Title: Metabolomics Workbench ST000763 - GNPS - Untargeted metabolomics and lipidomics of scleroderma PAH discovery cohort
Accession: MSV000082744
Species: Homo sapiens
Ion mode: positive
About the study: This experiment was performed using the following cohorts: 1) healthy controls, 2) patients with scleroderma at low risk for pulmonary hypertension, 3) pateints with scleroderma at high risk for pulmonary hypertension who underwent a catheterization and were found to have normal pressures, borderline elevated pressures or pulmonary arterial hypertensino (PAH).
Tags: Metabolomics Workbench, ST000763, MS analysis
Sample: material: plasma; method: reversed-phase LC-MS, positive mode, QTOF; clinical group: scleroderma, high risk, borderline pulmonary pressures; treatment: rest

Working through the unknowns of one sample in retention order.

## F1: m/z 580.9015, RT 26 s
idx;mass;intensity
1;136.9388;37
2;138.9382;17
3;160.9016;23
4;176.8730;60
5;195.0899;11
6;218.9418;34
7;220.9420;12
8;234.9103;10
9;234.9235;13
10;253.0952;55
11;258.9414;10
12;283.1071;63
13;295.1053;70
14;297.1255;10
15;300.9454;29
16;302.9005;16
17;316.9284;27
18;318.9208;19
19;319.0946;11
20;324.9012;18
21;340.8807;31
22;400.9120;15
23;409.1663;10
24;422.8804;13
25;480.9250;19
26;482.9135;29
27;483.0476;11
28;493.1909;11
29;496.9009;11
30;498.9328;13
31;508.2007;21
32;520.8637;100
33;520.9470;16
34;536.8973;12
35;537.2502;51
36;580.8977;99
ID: Reads as inorganic or metal-containing ion. (p = 0.65)

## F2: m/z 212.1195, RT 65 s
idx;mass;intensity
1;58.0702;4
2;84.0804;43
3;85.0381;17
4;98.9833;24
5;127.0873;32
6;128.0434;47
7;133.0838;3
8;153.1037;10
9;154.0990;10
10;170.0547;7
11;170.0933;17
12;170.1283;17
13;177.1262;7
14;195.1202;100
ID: Low-mass fragments fit 84.0804 C5H10N+. Often a marker: 84.0804 (lysine or pipecolate immonium); isomers are possible.

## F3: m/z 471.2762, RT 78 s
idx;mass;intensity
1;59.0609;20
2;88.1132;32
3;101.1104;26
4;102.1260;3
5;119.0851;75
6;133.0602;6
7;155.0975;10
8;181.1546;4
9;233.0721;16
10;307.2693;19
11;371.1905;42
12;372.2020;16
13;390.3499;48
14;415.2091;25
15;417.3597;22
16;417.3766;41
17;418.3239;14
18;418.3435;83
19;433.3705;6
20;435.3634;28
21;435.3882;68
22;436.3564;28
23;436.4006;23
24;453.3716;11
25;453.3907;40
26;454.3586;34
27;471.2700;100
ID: Low-mass fragments fit 119.0851 C9H11+, 59.0609 C2H7N2+.

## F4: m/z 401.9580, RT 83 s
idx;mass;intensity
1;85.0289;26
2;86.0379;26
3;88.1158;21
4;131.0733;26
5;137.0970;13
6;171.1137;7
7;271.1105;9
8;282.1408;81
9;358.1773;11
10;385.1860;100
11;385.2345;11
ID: Low-mass fragments fit 137.0970 C9H13O+, 85.0289 C4H5O2+.

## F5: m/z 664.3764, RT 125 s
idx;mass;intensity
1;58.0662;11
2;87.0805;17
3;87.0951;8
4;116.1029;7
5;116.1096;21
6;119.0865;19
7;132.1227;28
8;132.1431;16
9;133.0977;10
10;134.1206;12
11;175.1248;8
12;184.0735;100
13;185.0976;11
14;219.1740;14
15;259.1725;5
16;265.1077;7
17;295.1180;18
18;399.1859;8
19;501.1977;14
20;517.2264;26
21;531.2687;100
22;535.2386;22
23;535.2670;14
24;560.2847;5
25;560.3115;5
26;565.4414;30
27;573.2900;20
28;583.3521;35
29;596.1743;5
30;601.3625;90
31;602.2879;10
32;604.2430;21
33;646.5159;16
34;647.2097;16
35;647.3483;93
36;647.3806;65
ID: Losses from the precursor: NH3 to 647.3483. Low-mass fragments fit 119.0865 C9H11+.

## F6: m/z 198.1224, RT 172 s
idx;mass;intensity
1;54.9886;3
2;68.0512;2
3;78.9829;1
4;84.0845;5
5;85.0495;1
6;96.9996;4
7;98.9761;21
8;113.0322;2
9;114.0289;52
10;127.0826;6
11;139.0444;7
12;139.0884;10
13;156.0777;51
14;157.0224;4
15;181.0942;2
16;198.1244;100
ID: Ion formula probably C9H16N3O2+. This spectrum alone may not be enough to confirm it. (p = 0.65).
Peaks: 114.0289 C3H4N3O2+ loss of C6H12 | 156.0777 C6H10N3O2+ loss of C3H6 | 198.1244 precursor

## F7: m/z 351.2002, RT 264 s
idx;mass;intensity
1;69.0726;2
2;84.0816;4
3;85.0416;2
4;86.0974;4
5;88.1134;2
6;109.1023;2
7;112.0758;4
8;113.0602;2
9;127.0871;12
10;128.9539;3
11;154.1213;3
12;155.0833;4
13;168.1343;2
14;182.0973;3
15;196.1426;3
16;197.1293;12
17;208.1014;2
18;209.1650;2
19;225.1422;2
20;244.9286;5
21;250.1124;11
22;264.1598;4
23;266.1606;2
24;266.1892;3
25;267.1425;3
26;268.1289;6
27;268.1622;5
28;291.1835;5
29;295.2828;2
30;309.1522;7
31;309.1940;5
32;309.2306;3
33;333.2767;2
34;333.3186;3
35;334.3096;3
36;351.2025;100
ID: Low-mass fragments fit 127.0871 C6H11N2O+, 113.0602 C6H9O2+, 86.0974 C5H12N+, 84.0816 C5H10N+. Often a marker: 86.0974 (leucine or isoleucine immonium), 84.0816 (lysine or pipecolate immonium); isomers are possible.

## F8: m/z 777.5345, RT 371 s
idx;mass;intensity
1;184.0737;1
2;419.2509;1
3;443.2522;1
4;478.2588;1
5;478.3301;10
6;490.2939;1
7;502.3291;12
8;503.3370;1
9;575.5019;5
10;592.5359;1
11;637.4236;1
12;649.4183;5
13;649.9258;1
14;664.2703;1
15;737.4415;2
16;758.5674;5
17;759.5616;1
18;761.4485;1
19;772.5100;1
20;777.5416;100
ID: Tentatively the lipid PS 34:2 (C40H74NO10P, [M+NH4]+). A better scan would help confirm this. (p = 0.64).
Peaks: 184.0737 C5H15NO4P+ | 443.2522 C18H40N2O8P+ | 478.2588 C22H41NO8P+ | 478.3301 C24H49NO6P+ | 490.2939 C24H45NO7P+ | 502.3291 C26H49NO6P+ | 649.4183 C32H62N2O9P+ | 777.5416 precursor

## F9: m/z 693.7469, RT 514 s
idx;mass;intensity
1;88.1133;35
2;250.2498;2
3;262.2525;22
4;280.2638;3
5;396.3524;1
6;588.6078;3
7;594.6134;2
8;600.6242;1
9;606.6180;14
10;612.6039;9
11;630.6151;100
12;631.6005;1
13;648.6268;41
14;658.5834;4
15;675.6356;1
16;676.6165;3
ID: Reads as inorganic or metal-containing ion. (p = 0.65)

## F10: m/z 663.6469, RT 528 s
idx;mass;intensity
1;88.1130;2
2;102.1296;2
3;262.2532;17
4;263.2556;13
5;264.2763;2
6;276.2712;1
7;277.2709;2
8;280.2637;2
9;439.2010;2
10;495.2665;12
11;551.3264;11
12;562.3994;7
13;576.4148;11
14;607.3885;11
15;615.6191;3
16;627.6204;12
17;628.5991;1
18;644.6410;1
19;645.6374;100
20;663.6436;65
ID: Losses from the precursor: H2O to 645.6374. Tentative formulas, best first: C47H83O+ 0.16.

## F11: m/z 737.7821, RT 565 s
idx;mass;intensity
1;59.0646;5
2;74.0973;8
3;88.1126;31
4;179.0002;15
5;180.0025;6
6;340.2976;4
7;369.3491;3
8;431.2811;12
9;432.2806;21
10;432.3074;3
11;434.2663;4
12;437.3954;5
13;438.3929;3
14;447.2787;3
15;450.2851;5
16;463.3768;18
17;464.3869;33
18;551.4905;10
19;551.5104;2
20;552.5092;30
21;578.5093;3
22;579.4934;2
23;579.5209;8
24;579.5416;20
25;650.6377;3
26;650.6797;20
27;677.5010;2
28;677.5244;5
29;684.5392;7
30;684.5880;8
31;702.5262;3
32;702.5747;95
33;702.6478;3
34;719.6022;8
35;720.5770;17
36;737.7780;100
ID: Low-mass fragments fit 88.1126 C5H14N+, 74.0973 C4H12N+.

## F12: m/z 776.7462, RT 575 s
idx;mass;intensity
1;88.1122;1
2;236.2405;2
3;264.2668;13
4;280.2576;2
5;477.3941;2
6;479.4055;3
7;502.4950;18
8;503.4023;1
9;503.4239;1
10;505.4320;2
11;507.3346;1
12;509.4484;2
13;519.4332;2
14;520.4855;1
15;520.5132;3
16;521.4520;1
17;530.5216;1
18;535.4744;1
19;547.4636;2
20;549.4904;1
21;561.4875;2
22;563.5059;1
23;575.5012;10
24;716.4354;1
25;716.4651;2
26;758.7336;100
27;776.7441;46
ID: Ion formula probably C50H98NO4+. A better scan would help confirm this.

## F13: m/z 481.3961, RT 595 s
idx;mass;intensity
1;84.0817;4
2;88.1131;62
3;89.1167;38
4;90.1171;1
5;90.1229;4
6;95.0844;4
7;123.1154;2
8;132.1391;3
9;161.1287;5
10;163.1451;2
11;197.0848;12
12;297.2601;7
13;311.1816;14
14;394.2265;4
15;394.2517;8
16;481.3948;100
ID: Low-mass fragments fit 132.1391 C7H18NO+, 88.1131 C5H14N+, 84.0817 C5H10N+.

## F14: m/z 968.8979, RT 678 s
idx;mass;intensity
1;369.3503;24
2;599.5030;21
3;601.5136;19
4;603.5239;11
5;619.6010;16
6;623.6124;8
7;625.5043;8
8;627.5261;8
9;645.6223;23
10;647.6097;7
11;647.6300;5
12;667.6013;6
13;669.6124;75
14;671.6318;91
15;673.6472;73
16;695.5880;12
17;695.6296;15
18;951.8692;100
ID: Ion formula probably C63H118NO5+. Another ion of the same compound would help confirm this. (p = 0.76).
Peaks: 369.3503 C27H45+ | 599.5030 C39H67O4+ | 603.5239 C38H69NO4+• | 619.6010 C41H79O3+ | 623.6124 C44H79O+ | 645.6223 C43H81O3+ | 647.6300 C43H83O3+ | 667.6013 C45H79O3+ | 671.6318 C45H83O3+ | 673.6472 C45H85O3+ | 951.8692 C63H115O5+ loss of NH3

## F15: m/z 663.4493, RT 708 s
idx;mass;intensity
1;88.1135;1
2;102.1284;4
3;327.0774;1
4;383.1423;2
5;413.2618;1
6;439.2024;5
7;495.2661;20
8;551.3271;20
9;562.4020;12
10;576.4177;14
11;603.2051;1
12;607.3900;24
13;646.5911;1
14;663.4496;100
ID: Losses from the precursor: C4H8 to 607.3900. Low-mass fragments fit 102.1284 C6H16N+.
